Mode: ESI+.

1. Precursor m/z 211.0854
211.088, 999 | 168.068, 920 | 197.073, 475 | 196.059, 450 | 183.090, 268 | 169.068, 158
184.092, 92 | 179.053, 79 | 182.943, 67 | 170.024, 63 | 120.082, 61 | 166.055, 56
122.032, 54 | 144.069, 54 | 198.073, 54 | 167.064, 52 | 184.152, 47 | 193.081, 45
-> Tentative composition C13H11N2O+. This scan alone may not settle the call. Estimated probability 0.68. tR 101 s.
Fragment ions: m/z 183.090 C12H11N2+ (loss of CO); m/z 197.073 C12H9N2O+ (loss of CH2); m/z 211.088 C13H11N2O+ precursor
Possible structures (probability): Pyocyanin, C[n+]1c2ccccc2nc2c([O-])cccc21 as [M+H]+: 0.48; C[n+]1c2ccccc2nc2cc(O)ccc21 as [M]+: 0.06; something else: 0.46

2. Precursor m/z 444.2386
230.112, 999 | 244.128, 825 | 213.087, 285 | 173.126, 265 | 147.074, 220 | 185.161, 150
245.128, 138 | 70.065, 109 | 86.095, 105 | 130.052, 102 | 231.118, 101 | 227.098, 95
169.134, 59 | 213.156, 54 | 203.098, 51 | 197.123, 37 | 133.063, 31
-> Tentative composition C25H34NO6+. This spectrum alone may not be enough to confirm it. Some main peaks are unassigned, so the spectrum may be mixed. tR 107 s.

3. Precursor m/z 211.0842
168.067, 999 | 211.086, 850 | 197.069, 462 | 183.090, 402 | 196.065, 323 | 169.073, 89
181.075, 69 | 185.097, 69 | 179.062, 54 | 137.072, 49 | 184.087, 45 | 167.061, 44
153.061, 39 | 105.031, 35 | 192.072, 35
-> Likely Pyocyanin, C[n+]1c2ccccc2nc2c([O-])cccc21 (C13H10N2O, [M+H]+). Likely class: Diazanaphthalenes. Estimated probability 0.88. tR 113 s.
Fragment ions: m/z 167.061 C11H7N2+ (loss of C2H4O); m/z 179.062 C12H7N2+ (loss of CH4O); m/z 181.075 C12H9N2+ (loss of CH2O); m/z 183.090 C12H11N2+ (loss of CO); m/z 197.069 C12H9N2O+ (loss of CH2); m/z 211.086 C13H11N2O+ precursor
Possible structures for C13H10N2O [M+H]+ (probability): Pyocyanin, C[n+]1c2ccccc2nc2c([O-])cccc21: 0.88; something else: 0.12

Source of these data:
Source: Pseudomonas aeruginosa
Mass spectrometer: microTOF LC
Preparation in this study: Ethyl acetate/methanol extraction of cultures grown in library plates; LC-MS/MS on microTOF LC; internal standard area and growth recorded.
Extract: ethyl acetate/methanol
Genotype: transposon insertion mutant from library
Strain: PA14
Project: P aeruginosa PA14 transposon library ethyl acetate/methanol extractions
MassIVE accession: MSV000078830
